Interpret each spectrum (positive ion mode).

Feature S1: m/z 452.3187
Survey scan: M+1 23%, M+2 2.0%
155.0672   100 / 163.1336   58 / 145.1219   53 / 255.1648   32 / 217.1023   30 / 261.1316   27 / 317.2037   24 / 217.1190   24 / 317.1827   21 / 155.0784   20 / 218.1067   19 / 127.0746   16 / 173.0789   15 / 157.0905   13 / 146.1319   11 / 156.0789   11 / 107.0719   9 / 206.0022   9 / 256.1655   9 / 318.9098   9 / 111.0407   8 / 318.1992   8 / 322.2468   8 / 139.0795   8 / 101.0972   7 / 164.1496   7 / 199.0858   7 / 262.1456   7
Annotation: Best ion formula, uncertain: C22H46NO8+. Some main peaks are unassigned, so the spectrum may be mixed. Retention 61 s. Collision energy 20.

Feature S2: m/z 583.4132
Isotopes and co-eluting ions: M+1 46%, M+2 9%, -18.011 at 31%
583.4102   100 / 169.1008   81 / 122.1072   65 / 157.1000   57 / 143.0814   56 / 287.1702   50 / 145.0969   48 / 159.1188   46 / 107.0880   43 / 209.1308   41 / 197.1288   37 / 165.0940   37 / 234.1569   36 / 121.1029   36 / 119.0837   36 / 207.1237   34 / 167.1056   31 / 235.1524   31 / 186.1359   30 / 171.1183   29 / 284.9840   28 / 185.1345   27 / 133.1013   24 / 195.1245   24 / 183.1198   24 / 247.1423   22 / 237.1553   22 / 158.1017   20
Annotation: Small ions: 169.1008 C13H13+, 145.0969 C6H13N2O2+, 143.0814 C6H11N2O2+, 133.1013 C10H13+. Retention 154 s. Collision energy 20.

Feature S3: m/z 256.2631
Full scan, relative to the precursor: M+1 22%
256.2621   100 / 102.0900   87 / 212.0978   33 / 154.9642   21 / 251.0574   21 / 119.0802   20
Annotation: Best ion formula, uncertain: C16H34NO+. A better scan would help confirm this. Retention 144 s. Collision energy 20.

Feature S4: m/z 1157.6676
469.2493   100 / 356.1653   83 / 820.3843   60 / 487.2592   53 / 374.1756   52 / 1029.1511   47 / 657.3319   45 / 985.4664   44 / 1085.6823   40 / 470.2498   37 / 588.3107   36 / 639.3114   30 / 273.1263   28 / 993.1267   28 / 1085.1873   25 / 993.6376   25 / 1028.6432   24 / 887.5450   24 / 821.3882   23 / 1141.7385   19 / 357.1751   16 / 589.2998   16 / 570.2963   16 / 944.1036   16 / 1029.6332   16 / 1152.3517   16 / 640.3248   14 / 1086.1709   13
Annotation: Likely multiply charged ion. This ion alone may not settle the call. Confidence 0.90. The spectrum may be mixed. Retention 153 s. Collision energy 20.

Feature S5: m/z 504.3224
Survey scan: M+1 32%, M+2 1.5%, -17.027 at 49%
375.1723   100 (C21H28O4P+ (loss of C8H19N)) / 319.1112   47 / 431.2302   29 / 263.0494   22 / 376.1658   19 (C20H27NO4P+ (loss of C9H20)) / 263.0363   14 / 488.2906   14 (C28H43NO4P+ (loss of CH4)) / 487.2935   12 / 376.1811   11 (C21H29O4P+•) / 264.0540   8 / 432.2424   5 / 377.1840   3 / 432.2281   3 / 433.2406   2 / 487.2454   2 / 262.9445   2 / 320.1124   2 / 377.1397   2 / 320.0980   1 / 320.1310   1 / 265.0411   1 / 319.2234   1 / 490.2888   1 / 484.1242   1
Annotation: Tentatively CC(C)(C)c1cc2c(c(C(C)(C)C)c1)OP(=O)(O)Oc1c(cc(C(C)(C)C)cc1C(C)(C)C)C2 (C29H43O4P, [M+NH4]+). Confidence 0.60. Retention 110 s. Collision energy 20.
Possible structures for C29H43O4P [M+NH4]+ (probability): CC(C)(C)c1cc2c(c(C(C)(C)C)c1)OP(=O)(O)Oc1c(cc(C(C)(C)C)cc1C(C)(C)C)C2 60%; none of these 40%

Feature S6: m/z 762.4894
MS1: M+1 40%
277.1782   100 / 589.4459   74 (C36H61O6+ (loss of C3H12NO5P)) / 762.4910   63 (C39H73NO11P+ precursor) / 622.4775   51 (C33H69NO7P+ (loss of C6H4O4)) / 621.4699   43 (C37H65O7+ (loss of C2H8NO4P)) / 278.1825   33 / 621.4950   26 / 590.4432   22 (C35H60NO6+ (loss of C4H13O5P)) / 137.0578   18 / 589.3934   16 / 249.1934   15 / 143.0867   13 / 621.4428   11 / 321.3685   10 / 320.2320   9 / 622.5200   8 / 590.4760   7 (C36H64NO5+ (loss of C3H9O6P)) / 591.4452   7 / 623.4753   6 / 249.1812   6 / 203.1838   6 / 177.1628   6 (C13H21+) / 730.4879   6 / 730.4477   6 / 123.1117   5 / 181.1294   4 / 203.1443   4 / 282.2708   4
Annotation: Best ion formula, uncertain: C39H73NO11P+. Confidence 0.58. Retention 168 s. Collision energy 20.

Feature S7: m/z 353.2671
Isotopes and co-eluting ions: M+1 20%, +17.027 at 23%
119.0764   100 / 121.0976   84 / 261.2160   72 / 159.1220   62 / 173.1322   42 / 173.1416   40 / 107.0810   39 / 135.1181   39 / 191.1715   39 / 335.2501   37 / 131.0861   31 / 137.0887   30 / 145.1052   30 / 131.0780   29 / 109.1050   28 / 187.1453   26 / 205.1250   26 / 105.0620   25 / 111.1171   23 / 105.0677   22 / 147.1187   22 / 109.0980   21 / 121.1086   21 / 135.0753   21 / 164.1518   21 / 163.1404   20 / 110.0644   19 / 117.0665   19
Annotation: Best ion formula, uncertain: C21H37O4+. Some main peaks are unassigned, so the spectrum may be mixed. Retention 121 s. Collision energy 20.

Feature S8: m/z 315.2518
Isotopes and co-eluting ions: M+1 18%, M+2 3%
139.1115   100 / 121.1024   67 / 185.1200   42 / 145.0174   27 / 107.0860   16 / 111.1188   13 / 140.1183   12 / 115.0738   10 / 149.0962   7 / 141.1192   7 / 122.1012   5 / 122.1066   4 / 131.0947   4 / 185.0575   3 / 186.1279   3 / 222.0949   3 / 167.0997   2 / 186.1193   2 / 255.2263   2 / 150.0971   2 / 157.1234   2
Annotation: The ion is C18H35O4+. A better scan would help confirm this. Retention 138 s. Collision energy 20.

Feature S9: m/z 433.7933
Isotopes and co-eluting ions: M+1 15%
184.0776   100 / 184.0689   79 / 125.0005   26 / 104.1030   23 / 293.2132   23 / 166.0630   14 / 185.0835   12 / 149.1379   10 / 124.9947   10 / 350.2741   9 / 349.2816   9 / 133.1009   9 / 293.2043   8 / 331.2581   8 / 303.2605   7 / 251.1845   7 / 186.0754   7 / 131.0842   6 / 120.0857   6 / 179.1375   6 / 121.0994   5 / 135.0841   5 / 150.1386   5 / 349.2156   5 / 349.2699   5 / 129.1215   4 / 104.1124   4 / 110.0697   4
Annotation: Likely multiply charged ion. This ion alone may not settle the call. Confidence 0.90. Retention 173 s. Collision energy 20.

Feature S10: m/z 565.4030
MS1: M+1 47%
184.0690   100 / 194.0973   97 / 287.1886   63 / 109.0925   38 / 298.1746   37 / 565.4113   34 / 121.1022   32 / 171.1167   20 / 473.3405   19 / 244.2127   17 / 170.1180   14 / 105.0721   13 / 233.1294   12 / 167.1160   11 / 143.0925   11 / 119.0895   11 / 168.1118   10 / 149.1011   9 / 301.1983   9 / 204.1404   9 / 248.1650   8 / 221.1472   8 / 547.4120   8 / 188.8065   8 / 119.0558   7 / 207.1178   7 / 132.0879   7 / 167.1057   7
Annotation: Best ion formula, uncertain: C40H53O2+. This ion alone may not settle the call. Some main peaks are unassigned, so the spectrum may be mixed. Retention 156 s. Collision energy 20.

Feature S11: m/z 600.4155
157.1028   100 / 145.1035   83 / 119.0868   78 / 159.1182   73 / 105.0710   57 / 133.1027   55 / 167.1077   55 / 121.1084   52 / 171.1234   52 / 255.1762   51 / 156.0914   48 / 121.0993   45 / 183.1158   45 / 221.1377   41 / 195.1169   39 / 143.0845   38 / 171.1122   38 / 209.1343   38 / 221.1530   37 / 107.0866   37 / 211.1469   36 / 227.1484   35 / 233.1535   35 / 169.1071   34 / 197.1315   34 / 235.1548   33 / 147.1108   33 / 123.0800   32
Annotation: Small ions: 171.1234 C7H15N4O+. Retention 153 s. Collision energy 20.

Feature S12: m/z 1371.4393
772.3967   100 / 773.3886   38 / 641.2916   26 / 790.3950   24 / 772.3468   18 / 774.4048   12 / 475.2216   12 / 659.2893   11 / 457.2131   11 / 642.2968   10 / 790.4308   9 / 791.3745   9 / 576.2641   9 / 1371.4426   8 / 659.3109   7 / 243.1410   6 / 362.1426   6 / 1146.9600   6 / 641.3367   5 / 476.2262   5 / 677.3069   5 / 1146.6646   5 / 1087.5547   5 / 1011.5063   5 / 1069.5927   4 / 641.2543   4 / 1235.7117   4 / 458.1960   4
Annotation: Likely multiply charged ion. This ion alone may not settle the call. Confidence 0.90. The spectrum may be mixed. Retention 129 s. Collision energy 20.

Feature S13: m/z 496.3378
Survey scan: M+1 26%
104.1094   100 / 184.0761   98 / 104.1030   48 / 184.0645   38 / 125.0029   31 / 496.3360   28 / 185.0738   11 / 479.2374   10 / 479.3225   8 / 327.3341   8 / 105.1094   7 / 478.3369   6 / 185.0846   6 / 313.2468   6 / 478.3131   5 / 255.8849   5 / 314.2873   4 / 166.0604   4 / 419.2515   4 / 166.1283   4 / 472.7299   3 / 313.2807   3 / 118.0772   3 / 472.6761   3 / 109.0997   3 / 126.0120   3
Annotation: The ion is C24H51NO7P+. Retention 116 s. Collision energy 20.

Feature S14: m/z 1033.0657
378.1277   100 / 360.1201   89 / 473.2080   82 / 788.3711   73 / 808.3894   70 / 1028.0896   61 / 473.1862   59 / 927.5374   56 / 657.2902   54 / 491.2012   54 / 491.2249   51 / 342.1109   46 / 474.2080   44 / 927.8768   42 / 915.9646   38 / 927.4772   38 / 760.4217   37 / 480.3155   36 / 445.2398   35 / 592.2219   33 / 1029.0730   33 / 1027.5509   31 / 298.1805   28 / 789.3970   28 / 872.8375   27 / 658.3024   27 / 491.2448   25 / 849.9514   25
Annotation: Likely multiply charged ion. This ion alone may not settle the call. Confidence 0.90. The spectrum may be mixed. Retention 120 s. Collision energy 20.

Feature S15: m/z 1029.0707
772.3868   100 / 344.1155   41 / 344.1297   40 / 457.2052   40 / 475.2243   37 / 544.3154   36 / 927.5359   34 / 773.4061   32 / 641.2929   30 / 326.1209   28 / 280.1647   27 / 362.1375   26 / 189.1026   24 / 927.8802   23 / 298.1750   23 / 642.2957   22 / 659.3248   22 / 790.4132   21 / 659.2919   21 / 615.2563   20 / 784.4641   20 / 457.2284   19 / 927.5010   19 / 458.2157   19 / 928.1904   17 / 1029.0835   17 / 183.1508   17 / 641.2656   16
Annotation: Likely multiply charged ion. This ion alone may not settle the call. Confidence 0.90. The spectrum may be mixed. Retention 128 s. Collision energy 20.

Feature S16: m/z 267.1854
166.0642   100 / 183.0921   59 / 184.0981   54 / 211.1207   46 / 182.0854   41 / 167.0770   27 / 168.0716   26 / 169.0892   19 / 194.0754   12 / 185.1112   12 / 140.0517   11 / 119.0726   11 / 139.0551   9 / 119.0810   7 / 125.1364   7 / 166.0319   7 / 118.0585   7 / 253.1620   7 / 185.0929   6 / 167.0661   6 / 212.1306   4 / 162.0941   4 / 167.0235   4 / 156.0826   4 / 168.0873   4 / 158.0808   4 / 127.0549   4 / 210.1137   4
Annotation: The ion is C18H23N2+. A better scan would help confirm this. Retention 48 s. Collision energy 20.

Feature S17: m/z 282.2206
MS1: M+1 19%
134.0965   100 (C9H12N+ (loss of C11H16)) / 282.2248   53 (C20H28N+ precursor) / 211.1380   14 / 135.1032   10 / 106.0638   8 / 210.1371   5 / 135.0777   4 / 133.0754   4 / 212.1452   3 / 135.0952   3 / 210.1277   3 / 107.0711   2 / 132.0782   2 / 101.0356   2 / 106.0738   2 / 120.9538   2 / 119.0712   2 / 211.1021   1 / 208.7789   1 / 108.0844   1 / 117.0676   1
Annotation: Best ion formula, uncertain: C20H28N+. A better scan would help confirm this. Confidence 0.85. Retention 161 s. Collision energy 20.
Possible structures for C20H27N [M+H]+ (probability): N-phenyl-4-(2,4,4-trimethylpentan-2-yl)aniline, CC(C)(C)CC(C)(C)c1ccc(Nc2ccccc2)cc1 28%; DBDPA, CC(C)(C)c1ccc(Nc2ccc(C(C)(C)C)cc2)cc1 8%; none of these 64%

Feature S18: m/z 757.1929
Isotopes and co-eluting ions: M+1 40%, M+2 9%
163.0389   100 (C9H7O3+) / 313.0713   74 (C17H13O6+) / 433.1104   50 / 337.0691   39 (C19H13O6+) / 415.0981   36 (C28H15O4+) / 283.0597   28 (C16H11O5+) / 314.0701   21 / 367.0789   18 / 434.1122   15 / 397.0878   15 / 164.0449   13 / 379.0848   10 / 338.0711   8 / 416.1152   7 / 272.0587   7 / 434.0980   6 / 325.0887   6 / 637.1268   5 / 225.0491   5 / 349.0590   4 / 284.0691   4 / 145.0299   4 / 368.0937   4 / 323.0919   4 / 340.0769   3 / 307.0628   3 / 339.0836   3 / 740.1444   3
Annotation: [M+H]+ of C36H36O18; a weak lead is O=C(C=Cc1ccc(O)c(O)c1)OCC1OC(OC2C(c3c(O)cc4oc(-c5ccc(O)cc5)cc(=O)c4c3O)OC(CO)C(O)C2O)C(O)C(O)C1O or something close to it. Confidence 0.52. Retention 15 s. Collision energy 20.
Possible structures for C36H36O18 [M+H]+ (probability): O=C(C=Cc1ccc(O)c(O)c1)OCC1OC(OC2C(c3c(O)cc4oc(-c5ccc(O)cc5)cc(=O)c4c3O)OC(CO)C(O)C2O)C(O)C(O)C1O 23%; Isovitexin 7-O-(6'''-caffeoyl)-glucopyranoside, O=C(C=Cc1ccc(O)c(O)c1)OCC1OC(Oc2cc3oc(-c4ccc(O)cc4)cc(=O)c3c(O)c2C2OC(CO)C(O)C(O)C2O)C(O)C(O)C1O 8%; none of these 69%

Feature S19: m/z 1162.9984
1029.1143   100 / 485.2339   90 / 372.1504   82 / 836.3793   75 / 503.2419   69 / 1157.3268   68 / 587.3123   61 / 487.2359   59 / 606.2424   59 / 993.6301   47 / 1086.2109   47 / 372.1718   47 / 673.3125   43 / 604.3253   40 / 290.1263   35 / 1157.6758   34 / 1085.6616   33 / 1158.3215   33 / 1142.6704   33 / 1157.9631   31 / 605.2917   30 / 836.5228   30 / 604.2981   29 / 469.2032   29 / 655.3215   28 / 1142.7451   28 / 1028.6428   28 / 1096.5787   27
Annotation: Likely multiply charged ion. This ion alone may not settle the call. Confidence 0.90. The spectrum may be mixed. Retention 142 s. Collision energy 20.

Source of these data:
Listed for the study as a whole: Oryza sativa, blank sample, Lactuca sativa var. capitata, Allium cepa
MS platform: Waters Xevo G2 Q-Tof
This injection: growth med: soil (promix and vermiculite); organism: Cucumis melo; cultivar: Katsura ooshirouri; tissue: leaf, stem
Project: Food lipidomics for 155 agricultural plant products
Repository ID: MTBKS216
